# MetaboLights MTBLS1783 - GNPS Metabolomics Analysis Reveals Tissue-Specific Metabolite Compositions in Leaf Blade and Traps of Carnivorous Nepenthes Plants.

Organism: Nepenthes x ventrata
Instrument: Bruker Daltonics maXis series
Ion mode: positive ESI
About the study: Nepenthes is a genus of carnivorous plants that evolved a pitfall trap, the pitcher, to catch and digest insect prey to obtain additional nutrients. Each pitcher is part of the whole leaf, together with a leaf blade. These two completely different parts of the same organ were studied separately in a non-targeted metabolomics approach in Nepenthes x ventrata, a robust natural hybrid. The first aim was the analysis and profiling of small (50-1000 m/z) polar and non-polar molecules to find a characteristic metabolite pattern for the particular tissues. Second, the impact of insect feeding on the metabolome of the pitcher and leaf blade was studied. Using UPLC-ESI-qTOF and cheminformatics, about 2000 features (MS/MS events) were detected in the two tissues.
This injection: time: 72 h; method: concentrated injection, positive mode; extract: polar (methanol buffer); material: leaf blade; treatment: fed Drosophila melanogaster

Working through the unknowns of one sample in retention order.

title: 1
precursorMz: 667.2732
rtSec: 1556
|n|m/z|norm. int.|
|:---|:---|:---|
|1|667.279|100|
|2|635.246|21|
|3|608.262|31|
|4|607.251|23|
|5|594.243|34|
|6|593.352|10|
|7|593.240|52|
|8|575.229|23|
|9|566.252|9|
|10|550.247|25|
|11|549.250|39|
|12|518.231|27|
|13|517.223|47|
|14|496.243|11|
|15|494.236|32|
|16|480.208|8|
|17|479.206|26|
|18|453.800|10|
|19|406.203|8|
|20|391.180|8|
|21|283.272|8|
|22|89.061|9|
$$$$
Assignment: Precursor loses C2H4O2 to 607.251.

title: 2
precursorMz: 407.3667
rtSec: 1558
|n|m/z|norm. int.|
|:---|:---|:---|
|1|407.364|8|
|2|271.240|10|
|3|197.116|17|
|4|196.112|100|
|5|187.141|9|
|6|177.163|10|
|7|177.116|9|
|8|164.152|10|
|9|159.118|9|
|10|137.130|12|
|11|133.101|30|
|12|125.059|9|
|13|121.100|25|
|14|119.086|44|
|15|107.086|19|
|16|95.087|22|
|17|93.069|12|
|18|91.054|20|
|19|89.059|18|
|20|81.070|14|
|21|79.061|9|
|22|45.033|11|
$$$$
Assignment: Ion formula C30H47+; adduct and structure open. This scan alone may not settle the call.

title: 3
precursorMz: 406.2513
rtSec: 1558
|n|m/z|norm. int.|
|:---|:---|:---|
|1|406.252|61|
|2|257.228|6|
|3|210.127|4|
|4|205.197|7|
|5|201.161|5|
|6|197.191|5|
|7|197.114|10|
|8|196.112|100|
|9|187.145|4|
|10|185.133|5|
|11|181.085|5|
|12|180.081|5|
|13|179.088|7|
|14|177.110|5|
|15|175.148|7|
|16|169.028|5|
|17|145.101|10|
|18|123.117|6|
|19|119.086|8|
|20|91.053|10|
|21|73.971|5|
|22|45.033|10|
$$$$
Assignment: Likely formula C30H31N ([M+H]+, ion C30H32N+).
Peaks:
  406.252 precursor
  210.127 C15H16N+
  196.112 C14H14N+
  185.133 C14H17+
  180.081 C13H10N+
  175.148 C13H19+
  145.101 C11H13+
  123.117 C9H15+
  119.086 C9H11+
Possible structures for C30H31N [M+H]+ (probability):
  0.42 diAMS, CC(C)(c1ccccc1)c1ccc(Nc2ccc(C(C)(C)c3ccccc3)cc2)cc1
  0.08 3-methyl-N,N-bis(4-methylphenyl)-4-(3-phenylpropyl)aniline, Cc1ccc(N(c2ccc(C)cc2)c2ccc(CCCc3ccccc3)c(C)c2)cc1
  0.50 other
